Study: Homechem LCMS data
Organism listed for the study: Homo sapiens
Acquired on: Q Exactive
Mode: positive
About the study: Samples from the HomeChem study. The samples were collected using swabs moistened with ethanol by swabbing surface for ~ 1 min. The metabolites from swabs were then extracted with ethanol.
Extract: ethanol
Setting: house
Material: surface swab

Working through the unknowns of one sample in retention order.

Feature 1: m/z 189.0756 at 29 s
99.0440 <999> "C5H7O2+ (loss of C3H6O3)",
101.0232 <37>,
145.0494 <203> "C6H9O4+ (loss of C2H4O)",
189.0756 <258> "precursor"
Annotation: Best ion formula, uncertain: C8H13O5+. (p = 0.76).
Ranked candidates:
  1,4,7-trioxacycloundecane-8,11-dione, O=C1CCC(=O)OCCOCCO1 as [M+H]+, p=30%
  bis(2-hydroxyethyl) butanedioate, O=C(CCC(=O)OCCO)OCCO as [M+H-H2O]+, p=9%
  none of these, p=61%

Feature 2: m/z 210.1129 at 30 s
120.0807 <37>,
146.0963 <47> "C10H12N+ (loss of CH2O2 + H2O)",
164.1069 <999> "C10H14NO+ (loss of CH2O2)",
192.1016 <35>,
192.1381 <225>,
210.1126 <207> "precursor"
Annotation: [M+H]+ of C11H15NO3; best candidate, uncertain: 2-(2-hydroxyethylamino)-3-phenylpropanoic acid, O=C(O)C(Cc1ccccc1)NCCO. Likely class: Carboxylic acids and derivatives. (p = 0.68).
Ranked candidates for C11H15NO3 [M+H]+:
  2-(2-hydroxyethylamino)-3-phenylpropanoic acid, O=C(O)C(Cc1ccccc1)NCCO, p=68%
  none of these, p=32%

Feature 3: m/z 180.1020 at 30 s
94.0651 <9> "C6H8N+ (loss of C4H6O2)",
108.0441 <8> "C6H6NO+ (loss of C4H8O)",
122.0599 <69> "C7H8NO+ (loss of C3H6O)",
123.0677 <7>,
131.0549 <11>,
134.0961 <41> "C9H12N+ (loss of CH2O2)",
136.0616 <105>,
136.0754 <20> "C8H10NO+ (loss of C2H4O)",
136.1114 <7> "C9H14N+ (loss of CO2)",
137.0833 <29> "C8H11NO+•",
140.0705 <7> "C7H10NO2+ (loss of C3H4)",
149.0660 <9>,
152.0700 <14> "C8H10NO2+ (loss of C2H4)",
162.0295 <7>,
162.0548 <7>,
162.0910 <147> "C10H12NO+ (loss of H2O)",
175.0450 <8>,
180.1017 <999> "precursor"
Annotation: Ion C10H14NO2+, likely [M+H]+ of C10H13NO2; structure open. (p = 0.76).
Ranked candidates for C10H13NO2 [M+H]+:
  Maltoxazine, O=C1CCC2=C1N1CCCC1OC2, p=6%
  CC(O)=C1CC(=O)C2=C1CCCN2, p=4%
  none of these, p=90%

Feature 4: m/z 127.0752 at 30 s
79.0544 <158> "C6H7+ (loss of CH4O2)",
81.0336 <270> "C5H5O+ (loss of C2H6O)",
81.0700 <671> "C6H9+ (loss of CH2O2)",
82.0289 <45>,
83.0492 <999> "C5H7O+ (loss of C2H4O)",
84.0444 <155>,
85.0285 <357> "C4H5O2+ (loss of C3H6)",
85.0648 <339> "C5H9O+ (loss of C2H2O)",
97.0648 <49> "C6H9O+ (loss of CH2O)",
98.9841 <32>,
99.0441 <108> "C5H7O2+ (loss of C2H4)",
99.0803 <111> "C6H11O+ (loss of CO)",
109.0284 <473>,
109.0397 <176>,
109.0647 <279> "C7H9O+ (loss of H2O)",
110.0236 <662>,
127.0751 <588> "precursor"
Annotation: Ion C7H11O2+, likely [M+H]+ of C7H10O2; structure open. (p = 0.80).
Ranked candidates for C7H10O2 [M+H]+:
  2-(Ethoxymethyl)furan, CCOCc1ccco1, p=44%
  5-methylhex-4-ene-2,3-dione, CC(=O)C(=O)C=C(C)C, p=11%
  5-methyl-3-oxohex-4-enal, CC(C)=CC(=O)CC=O, p=3%
  none of these, p=42%

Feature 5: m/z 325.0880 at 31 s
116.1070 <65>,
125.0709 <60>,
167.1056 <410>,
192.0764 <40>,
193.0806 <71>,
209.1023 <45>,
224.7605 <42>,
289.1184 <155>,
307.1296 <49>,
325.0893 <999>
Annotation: Best ion formula, uncertain: C10H10N10NaO2+. Another ion of the same compound would help confirm this.

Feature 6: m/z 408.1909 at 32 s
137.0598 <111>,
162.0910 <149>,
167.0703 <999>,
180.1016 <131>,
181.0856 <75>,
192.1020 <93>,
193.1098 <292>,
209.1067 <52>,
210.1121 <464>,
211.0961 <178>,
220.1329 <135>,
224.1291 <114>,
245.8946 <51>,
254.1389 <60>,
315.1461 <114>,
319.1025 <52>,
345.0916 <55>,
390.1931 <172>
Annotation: Small ions: 167.0703 C9H11O3+, 137.0598 C8H9O2+. Candidate ion formulas, none certain: C23H26N3O4+ 0.19.

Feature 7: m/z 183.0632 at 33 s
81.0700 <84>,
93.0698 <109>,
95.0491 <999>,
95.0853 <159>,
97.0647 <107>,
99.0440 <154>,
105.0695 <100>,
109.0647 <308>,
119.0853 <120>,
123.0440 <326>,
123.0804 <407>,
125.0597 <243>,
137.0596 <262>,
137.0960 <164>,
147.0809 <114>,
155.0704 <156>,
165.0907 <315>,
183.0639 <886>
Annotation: Small ions: 125.0597 C7H9O2+, 123.0804 C8H11O+, 123.0440 C7H7O2+, 109.0647 C7H9O+, 105.0695 C8H9+, 99.0440 C5H7O2+, 97.0647 C6H9O+, 95.0853 C7H11+, 95.0491 C6H7O+, 93.0698 C7H9+, 81.0700 C6H9+.

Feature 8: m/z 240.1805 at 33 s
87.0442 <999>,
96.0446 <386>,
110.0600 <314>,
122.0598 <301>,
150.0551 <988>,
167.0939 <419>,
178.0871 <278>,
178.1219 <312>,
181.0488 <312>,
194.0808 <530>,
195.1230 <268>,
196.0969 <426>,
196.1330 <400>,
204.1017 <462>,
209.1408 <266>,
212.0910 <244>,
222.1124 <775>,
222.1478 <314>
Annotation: Ion formula C10H26NO5+; adduct and structure open. This scan alone may not settle the call.

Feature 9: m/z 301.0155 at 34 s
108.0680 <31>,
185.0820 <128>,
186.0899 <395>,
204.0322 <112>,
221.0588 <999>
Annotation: Mass differences fit SO3 to 221.0588. Candidate ion formulas, none certain: C10H10ClN4O3S+ 0.39.

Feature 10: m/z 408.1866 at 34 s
162.0909 <64> "C10H12NO+",
167.0702 <999> "C9H11O3+",
193.0854 <41> "C11H13O3+",
193.1095 <102> "C11H15NO2+•",
210.1127 <137> "C11H16NO3+",
211.0962 <113> "C11H15O4+",
220.1334 <49> "C13H18NO2+",
229.1066 <76> "C11H17O5+",
390.1920 <46>
Annotation: Best ion formula, uncertain: C17H30NO10+. (p = 0.62).
Ranked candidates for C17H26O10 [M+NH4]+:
  COc1cc(CC(O)CO)cc(OC)c1OC1OC(CO)C(O)C(O)C1O, p=21%
  none of these, p=79%

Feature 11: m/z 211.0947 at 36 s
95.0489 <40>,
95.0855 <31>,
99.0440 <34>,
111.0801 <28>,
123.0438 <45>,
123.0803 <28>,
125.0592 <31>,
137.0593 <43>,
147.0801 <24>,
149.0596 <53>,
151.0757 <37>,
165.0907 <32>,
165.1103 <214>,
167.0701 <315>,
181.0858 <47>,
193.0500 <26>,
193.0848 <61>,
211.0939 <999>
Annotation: Best ion formula, uncertain: C9H16NaO4+. This scan alone may not settle the call.

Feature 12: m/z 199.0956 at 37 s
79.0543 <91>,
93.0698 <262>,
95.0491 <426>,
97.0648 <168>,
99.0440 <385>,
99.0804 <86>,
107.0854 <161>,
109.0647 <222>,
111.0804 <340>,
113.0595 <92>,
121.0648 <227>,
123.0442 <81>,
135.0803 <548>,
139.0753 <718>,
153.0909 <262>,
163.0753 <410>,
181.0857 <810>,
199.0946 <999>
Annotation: Mass differences fit H2O to 181.0857, 2 H2O to 163.0753, C2H4O2 to 139.0753, CH2O2 + H2O to 135.0803. Small ions: 135.0803 C9H11O+, 123.0442 C7H7O2+, 121.0648 C8H9O+, 113.0595 C6H9O2+, 111.0804 C7H11O+, 109.0647 C7H9O+, 107.0854 C8H11+, 99.0804 C6H11O+, 99.0440 C5H7O2+, 97.0648 C6H9O+, 95.0491 C6H7O+, 93.0698 C7H9+, 79.0543 C6H7+.

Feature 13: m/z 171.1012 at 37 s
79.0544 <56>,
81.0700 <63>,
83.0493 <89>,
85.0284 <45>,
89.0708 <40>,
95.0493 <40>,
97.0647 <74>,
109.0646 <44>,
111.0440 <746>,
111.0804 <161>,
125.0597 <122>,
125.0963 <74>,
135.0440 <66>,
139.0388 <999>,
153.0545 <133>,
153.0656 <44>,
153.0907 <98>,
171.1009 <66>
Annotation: Ion C9H15O3+, likely [M+H]+ of C9H14O3; structure open.

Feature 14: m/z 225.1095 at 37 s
95.0488 <17> "C6H7O+",
99.0436 <20> "C5H7O2+",
107.0851 <13> "C8H11+",
109.0646 <22> "C7H9O+",
119.0850 <12> "C9H11+",
121.0639 <12> "C8H9O+",
123.0803 <16> "C8H11O+",
137.0589 <17> "C8H9O2+ (loss of C2H9NaO2)",
137.0960 <13> "C9H13O+ (loss of CH5NaO3)",
139.0755 <34> "C8H11O2+ (loss of C2H7NaO2)",
147.0434 <13>,
165.0904 <19> "C10H13O2+ (loss of H5NaO2)",
167.0704 <37>,
179.0696 <19>,
197.0922 <100>,
207.1001 <18>,
207.1380 <18>,
225.1088 <999> "precursor"
Annotation: Ion C10H18NaO4+, likely [M+Na]+ of C10H18O4; structure open. This scan alone may not settle the call. (p = 0.72)

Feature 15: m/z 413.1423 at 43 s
189.0527 <51> "C9H10NaO3+",
250.0813 <125> "C11H15NaO5+•",
251.0890 <161> "C11H16NaO5+",
413.1414 <999> "precursor"
Annotation: Tentatively COc1cc(CC(O)CO)cc(OC)c1OC1OC(CO)C(O)C(O)C1O or a related isomer (C17H26O10, [M+Na]+). (p = 0.63).
Ranked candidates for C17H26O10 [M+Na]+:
  COc1cc(CC(O)CO)cc(OC)c1OC1OC(CO)C(O)C(O)C1O, p=63%
  none of these, p=37%

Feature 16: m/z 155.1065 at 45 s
81.0700 <98> "C6H9+ (loss of C3H6O2)",
85.0649 <133> "C5H9O+ (loss of C4H6O)",
93.0699 <95> "C7H9+ (loss of C2H6O2)",
95.0491 <328> "C6H7O+ (loss of C3H8O)",
95.0855 <360> "C7H11+ (loss of C2H4O2)",
97.0648 <888> "C6H9O+ (loss of C3H6O)",
99.0440 <489> "C5H7O2+ (loss of C4H8)",
109.0648 <270> "C7H9O+ (loss of C2H6O)",
109.1012 <105> "C8H13+ (loss of CH2O2)",
111.0440 <157> "C6H7O2+ (loss of C3H8)",
113.0960 <159> "C7H13O+ (loss of C2H2O)",
113.9636 <374>,
123.0439 <66>,
127.0754 <112> "C7H11O2+ (loss of C2H4)",
131.9742 <177>,
137.0960 <193> "C9H13O+ (loss of H2O)",
140.0467 <181>,
155.1066 <999> "precursor"
Annotation: Ion C9H15O2+, likely [M+H]+ of C9H14O2; structure open. (p = 0.85)

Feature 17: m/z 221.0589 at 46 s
107.0602 <19>,
108.0682 <50>,
185.0821 <173> "C10H9N4+ (loss of HCl)",
186.0899 <509> "C10H10N4+•",
221.0589 <999> "precursor"
Annotation: Ion C10H10ClN4+, likely [M+H]+ of C10H9ClN4; structure open. This scan alone may not settle the call. (p = 0.84)

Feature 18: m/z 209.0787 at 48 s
91.0540 <55> "C7H7+",
103.0535 <54> "C8H7+",
107.0854 <89> "C8H11+",
109.0647 <89> "C7H9O+",
111.0803 <66> "C7H11O+ (loss of C2H3NaO3)",
121.0647 <78> "C8H9O+ (loss of CH5NaO3)",
123.0801 <66> "C8H11O+ (loss of CH3NaO3)",
131.0491 <45> "C9H7O+ (loss of H7NaO3)",
131.0854 <54>,
149.0596 <113> "C9H9O2+ (loss of H5NaO2)",
149.0958 <119>,
151.0751 <106> "C9H11O2+ (loss of H3NaO2)",
151.1115 <68>,
163.0747 <56>,
177.0543 <199>,
191.0695 <91>,
191.1065 <66>,
209.0786 <999> "precursor"
Annotation: Ion C9H14NaO4+, likely [M+Na]+ of C9H14O4; structure open. Another ion of the same compound would help confirm this. (p = 0.75)

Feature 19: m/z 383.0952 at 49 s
76.9160 <20>,
185.0424 <170> "C6H10NaO5+",
197.8810 <24>,
221.0411 <134> "C9H10NaO5+",
237.7383 <23>,
383.0944 <999> "precursor"
Annotation: Ion C15H20NaO10+, likely [M+Na]+ of C15H20O10; structure open. (p = 0.75).
Ranked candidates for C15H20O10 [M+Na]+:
  Benzoic acid + 1O, 2MeO, O-Hex, COc1cc(C(=O)OC2OC(CO)C(O)C(O)C2O)cc(OC)c1O, p=8%
  COc1cc(C(=O)OC2OC(CO)C(O)C(O)C2O)cc(O)c1OC, p=8%
  Glucosyringic acid, COc1cc(C(=O)O)cc(OC)c1OC1OC(CO)C(O)C(O)C1O, p=7%
  COc1cc(C(=O)O)c(OC)cc1OC1OC(CO)C(O)C(O)C1O (in silico), p=3%
  none of these, p=74%

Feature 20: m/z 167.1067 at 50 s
79.0544 <281> "C6H7+ (loss of C4H8O2)",
81.0700 <314> "C6H9+ (loss of C4H6O2)",
93.0698 <418> "C7H9+ (loss of C3H6O2)",
95.0490 <205> "C6H7O+ (loss of C4H8O)",
97.0647 <308> "C6H9O+ (loss of C4H6O)",
107.0491 <215> "C7H7O+ (loss of C3H8O)",
107.0855 <635> "C8H11+ (loss of C2H4O2)",
109.0648 <999> "C7H9O+ (loss of C3H6O)",
121.0646 <678> "C8H9O+ (loss of C2H6O)",
121.1010 <288>,
123.0440 <217> "C7H7O2+ (loss of C3H8)",
123.0805 <198> "C8H11O+ (loss of C2H4O)",
125.0597 <598> "C7H9O2+ (loss of C3H6)",
125.0959 <583>,
139.0755 <241> "C8H11O2+ (loss of C2H4)",
149.0596 <970>,
149.0960 <549> "C10H13O+ (loss of H2O)",
167.1065 <921> "precursor"
Annotation: Ion C10H15O2+, likely [M+H]+ of C10H14O2; structure open. (p = 0.83)

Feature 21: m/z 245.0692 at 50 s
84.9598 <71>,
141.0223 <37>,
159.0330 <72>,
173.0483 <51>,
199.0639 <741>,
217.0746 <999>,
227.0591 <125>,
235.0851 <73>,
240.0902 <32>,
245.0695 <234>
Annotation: Reads as metal adduct ion. (p = 0.85)

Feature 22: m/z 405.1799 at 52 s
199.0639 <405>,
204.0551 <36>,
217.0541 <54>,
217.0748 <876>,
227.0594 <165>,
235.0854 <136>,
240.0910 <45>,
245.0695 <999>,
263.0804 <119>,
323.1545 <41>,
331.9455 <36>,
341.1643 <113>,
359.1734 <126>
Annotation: Mass differences fit CH2O2 to 359.1734, CH2O2 + H2O to 341.1643. Candidate ion formulas, none certain: C16H29N4O6S+ 0.50; C15H35O8P2+ 0.16.

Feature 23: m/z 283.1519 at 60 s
99.0443 <23> "C5H7O2+",
112.1454 <21>,
113.1501 <19>,
121.0280 <29> "C7H5O2+",
139.0755 <33> "C8H11O2+",
153.0547 <37> "C8H9O3+",
169.0493 <60>,
170.0571 <44>,
225.0740 <62> "C9H14NaO5+ (loss of C4H10)",
225.1102 <130> "C10H18NaO4+ (loss of C3H6O)",
265.1057 <63>,
265.1405 <30> "C13H22NaO4+ (loss of H2O)",
283.1514 <999> "precursor"
Annotation: Best ion formula, uncertain: C13H24NaO5+. (p = 0.51)

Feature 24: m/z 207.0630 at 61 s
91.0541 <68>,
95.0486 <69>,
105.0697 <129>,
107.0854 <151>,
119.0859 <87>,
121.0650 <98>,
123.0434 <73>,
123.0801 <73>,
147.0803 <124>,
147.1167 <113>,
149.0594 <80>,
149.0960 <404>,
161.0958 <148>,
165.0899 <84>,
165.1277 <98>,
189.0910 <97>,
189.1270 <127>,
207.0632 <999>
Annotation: Best ion formula, uncertain: C9H12NaO4+. Another ion of the same compound would help confirm this.

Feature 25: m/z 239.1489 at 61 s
89.0597 <999> "C4H9O2+ from *CCOCCO",
97.0647 <77> "C6H9O+",
99.0438 <129> "C5H7O2+",
111.0801 <79> "C7H11O+",
123.0803 <75> "C8H11O+",
133.0855 <278> "C6H13O3+ from *CCOCCOCCO",
149.0965 <57> "C10H13O+ (loss of H10O5)",
151.0753 <102> "C9H11O2+ (loss of CH12O4)",
175.0753 <85>,
179.0690 <81>,
179.1059 <71>,
181.0845 <61>,
193.0856 <69>,
209.1157 <62>,
221.0793 <185>,
221.1152 <64>,
221.1731 <78>,
239.1475 <60> "precursor"
Annotation: [M+H]+ of C10H22O6, probably pentaethylene glycol, OCCOCCOCCOCCOCCO. Likely class: Organooxygen compounds. (p = 0.84).
Ranked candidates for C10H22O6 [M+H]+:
  pentaethylene glycol, OCCOCCOCCOCCOCCO, p=84%
  none of these, p=16%
